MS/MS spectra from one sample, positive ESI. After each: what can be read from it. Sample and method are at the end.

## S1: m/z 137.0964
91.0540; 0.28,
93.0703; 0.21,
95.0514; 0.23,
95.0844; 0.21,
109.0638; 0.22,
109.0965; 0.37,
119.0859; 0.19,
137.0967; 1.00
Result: The ion is C9H13O+. Eluted at 3.6 min.
Annotated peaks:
- 137.0967 = C9H13O+ precursor
- 119.0859 = C9H11+ (loss of H2O)
- 109.0638 = C7H9O+ (loss of C2H4)
- 95.0844 = C7H11+ (loss of C2H2O)
- 93.0703 = C7H9+ (loss of C2H4O)
- 91.0540 = C7H7+ (loss of C2H6O)

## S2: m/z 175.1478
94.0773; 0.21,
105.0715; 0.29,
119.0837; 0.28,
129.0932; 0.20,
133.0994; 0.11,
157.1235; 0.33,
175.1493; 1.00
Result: Ion formula probably C13H19+. Eluted at 3.9 min.

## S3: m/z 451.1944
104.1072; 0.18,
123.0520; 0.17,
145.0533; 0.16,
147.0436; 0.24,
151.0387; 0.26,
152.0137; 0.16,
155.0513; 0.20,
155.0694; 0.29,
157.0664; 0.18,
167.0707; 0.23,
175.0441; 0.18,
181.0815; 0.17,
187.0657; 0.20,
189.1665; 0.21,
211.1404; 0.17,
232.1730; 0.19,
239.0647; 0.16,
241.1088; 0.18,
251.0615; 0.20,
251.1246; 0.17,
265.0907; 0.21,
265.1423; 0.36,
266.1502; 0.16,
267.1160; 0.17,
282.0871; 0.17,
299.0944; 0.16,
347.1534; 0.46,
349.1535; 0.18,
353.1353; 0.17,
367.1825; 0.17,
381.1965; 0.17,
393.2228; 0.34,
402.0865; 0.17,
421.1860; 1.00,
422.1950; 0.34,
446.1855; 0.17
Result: Neutral losses: CH2O to 421.1860. Low-mass fragments fit 104.1072 C5H14NO+. No formula scored well. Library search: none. Eluted at 2.9 min.

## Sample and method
MS platform: maXis
Method: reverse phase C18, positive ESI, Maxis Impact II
Run type: blank
Study: Lululemon clothes study
